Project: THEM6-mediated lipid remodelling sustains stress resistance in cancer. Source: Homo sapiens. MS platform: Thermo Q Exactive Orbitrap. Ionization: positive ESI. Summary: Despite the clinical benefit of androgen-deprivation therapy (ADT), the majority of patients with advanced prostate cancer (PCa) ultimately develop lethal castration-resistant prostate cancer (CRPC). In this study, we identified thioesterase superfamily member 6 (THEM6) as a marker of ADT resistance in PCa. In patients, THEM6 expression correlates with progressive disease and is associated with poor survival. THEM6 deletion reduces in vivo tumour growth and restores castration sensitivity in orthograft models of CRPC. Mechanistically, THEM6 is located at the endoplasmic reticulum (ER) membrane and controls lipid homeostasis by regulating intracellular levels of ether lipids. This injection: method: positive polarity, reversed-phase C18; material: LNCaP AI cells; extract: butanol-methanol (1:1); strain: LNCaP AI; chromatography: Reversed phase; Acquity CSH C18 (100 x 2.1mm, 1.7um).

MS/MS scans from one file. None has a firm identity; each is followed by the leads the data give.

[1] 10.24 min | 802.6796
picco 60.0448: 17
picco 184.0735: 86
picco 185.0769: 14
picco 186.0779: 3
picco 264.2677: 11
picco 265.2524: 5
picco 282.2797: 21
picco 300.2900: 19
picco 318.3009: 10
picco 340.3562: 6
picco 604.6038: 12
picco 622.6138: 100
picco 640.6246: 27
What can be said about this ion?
Mass differences fit C6H10O5 to 640.6246, C6H12O6 to 622.6138. Fragments with one fitting formula: 60.0448 C2H6NO+.

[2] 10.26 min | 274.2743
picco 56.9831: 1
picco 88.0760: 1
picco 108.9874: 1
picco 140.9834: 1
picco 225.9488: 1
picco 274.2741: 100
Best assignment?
Ion formula C16H36NO2+; adduct and structure open.

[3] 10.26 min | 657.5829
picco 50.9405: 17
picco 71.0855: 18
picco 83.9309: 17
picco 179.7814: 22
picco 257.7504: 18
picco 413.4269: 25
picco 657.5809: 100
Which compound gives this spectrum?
Likely inorganic or metal-containing ion. Confidence 0.65.

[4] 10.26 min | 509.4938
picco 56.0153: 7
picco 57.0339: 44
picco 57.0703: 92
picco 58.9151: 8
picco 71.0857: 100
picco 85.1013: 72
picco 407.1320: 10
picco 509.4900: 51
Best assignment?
Tentative formulas, best first: C33H65O3+ (score 0.90, explains 80%). Top candidate: [M+H]+ of C33H64O3. If C33H65O3+: fragment formulas: 85.1013 C6H13+, 71.0857 C5H11+, 57.0703 C4H9+, 57.0339 C3H5O+.

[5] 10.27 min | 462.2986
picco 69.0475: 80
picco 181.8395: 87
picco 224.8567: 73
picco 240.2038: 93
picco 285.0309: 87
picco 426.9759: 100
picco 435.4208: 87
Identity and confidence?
Ion formula C23H45NO6P+; adduct and structure open. This ion alone may not settle the call. Much of the strong signal is not assigned to this ion.

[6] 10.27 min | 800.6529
picco 184.0735: 100 <C5H15NO4P+>
picco 659.5887: 4
picco 800.6568: 3 <C46H91NO7P+ precursor>
Best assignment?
Probably PC O-38:2, C46H90NO7P, as [M+H]+. Confidence 0.86.

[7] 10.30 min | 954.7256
picco 264.2691: 100 <C18H34N+>
picco 297.2965: 8
picco 303.2047: 7
picco 370.4413: 8
picco 450.0613: 9
picco 612.6080: 13 <C42H78NO+>
picco 630.6138: 13
picco 749.3062: 8
picco 954.7189: 14 <C54H100NO12+ precursor>
Identity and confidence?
A weak lead: Hex2Cer 42:2;O2, C54H101NO13, [M+H-H2O]+. Confidence 0.69.

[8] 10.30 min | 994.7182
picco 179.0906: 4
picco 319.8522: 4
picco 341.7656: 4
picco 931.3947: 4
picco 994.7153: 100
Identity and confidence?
Ion formula C54H101NNaO13+; adduct and structure open. This ion alone may not settle the call.

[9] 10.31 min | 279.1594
picco 57.0703: 4 <C4H9+>
picco 149.0235: 100 <C8H5O3+ loss of C8H18O>
picco 167.0344: 3
picco 180.9042: 3
picco 205.0862: 2
What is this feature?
Ion C16H23O4+, likely [M+H]+ of C16H22O4; structure open. Class: Benzene and substituted derivatives. Confidence 0.77.
Candidates for C16H22O4 [M+H]+, with the chance of each: Dibutyl phthalate, CCCCOC(=O)c1ccccc1C(=O)OCCCC: 47% | Octyl hydrogen phthalate, CCCCCCCCOC(=O)c1ccccc1C(=O)O: 11% | Diisobutyl phthalate, CC(C)COC(=O)c1ccccc1C(=O)OCC(C)C: 6% | Butyl isobutyl phthalate, CCCCOC(=O)c1ccccc1C(=O)OCC(C)C: 5% | other: 31%

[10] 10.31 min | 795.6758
picco 86.0966: 3
picco 104.1067: 2
picco 132.1393: 2
picco 184.0734: 100 <C5H15NO4P+>
picco 197.8029: 2
picco 264.2688: 4 <C18H34N+>
picco 384.0565: 2
picco 471.2226: 2
picco 472.7383: 3
picco 476.0060: 2
picco 795.6682: 9 <C47H92N2O5P+ precursor>
What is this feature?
Tentative composition C47H92N2O5P+. This ion alone may not settle the call. Confidence 0.83.

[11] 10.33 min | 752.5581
picco 88.1121: 43 <C5H14N+>
picco 120.9665: 37
picco 145.9972: 6 <C2H6NNaO3P+>
picco 164.0085: 99 <C2H8NNaO4P+>
picco 212.7603: 9
picco 265.2526: 6 <C18H33O+>
picco 307.3002: 24 <C21H39O+>
picco 441.2357: 12
picco 537.9747: 8
picco 538.0774: 7
picco 589.5551: 9
picco 611.5358: 11 <C39H72NaO3+ loss of C2H8NO4P>
picco 709.5150: 100 <C39H75NaO7P+ loss of C2H5N>
picco 752.5604: 48 <C41H80NNaO7P+ precursor>
Identity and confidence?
Ion C41H80NNaO7P+, likely [M+Na]+ of C41H80NO7P; structure open. Class: Glycerophospholipids. Confidence 0.89.

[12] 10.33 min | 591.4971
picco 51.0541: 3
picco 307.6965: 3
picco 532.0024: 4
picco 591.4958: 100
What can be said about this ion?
Ion formula C35H68NaO5+; adduct and structure open. This ion alone may not settle the call.

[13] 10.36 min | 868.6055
picco 116.0475: 5 <C6H7NNa+>
picco 120.9662: 6
picco 184.0735: 34
picco 207.9985: 100 <C3H8NNaO6P+>
picco 364.3562: 5 <C22H47NNaO+>
picco 408.8926: 5
picco 781.5735: 6
Best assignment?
Probably PS 40:1, C46H88NO10P, as [M+Na]+. Confidence 0.82.

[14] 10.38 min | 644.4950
picco 87.0440: 17 <C4H7O2+>
picco 89.0598: 100 <C4H9O2+>
picco 122.0282: 11
picco 133.0858: 91 <C6H13O3+>
picco 177.1124: 28 <C8H17O4+>
picco 286.8114: 14
picco 418.9391: 14
picco 431.2584: 16
picco 458.1836: 14
picco 459.2795: 28 <C20H43O11+ loss of C12H27N>
picco 463.4382: 13
picco 539.7533: 15
picco 540.3931: 14
picco 563.1401: 15
Which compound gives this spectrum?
Ion C32H70NO11+, likely [M+NH4]+ of C32H66O11; structure open. Confidence 0.85.
Candidates for C32H66O11 [M+NH4]+, with the chance of each: CCCCCCCCCCCCOCCOCCOCCOCCOCCOCCOCCOCCOCCOCCO: 37% | CC(C)CC(C)CC(CC(C)C)OCCOCCOCCOCCOCCOCCOCCOCCOCCOCCO: 6% | CCCCCCCCCCC(C)OCCOCCOCCOCCOCCOCCOCCOCCOCCOCCO (in silico): 4% | other: 53%

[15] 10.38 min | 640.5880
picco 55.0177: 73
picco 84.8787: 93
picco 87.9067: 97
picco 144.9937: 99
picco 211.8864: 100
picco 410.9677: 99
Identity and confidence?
Tentative composition C39H78NO5+. Much of the strong signal is not assigned to this ion.
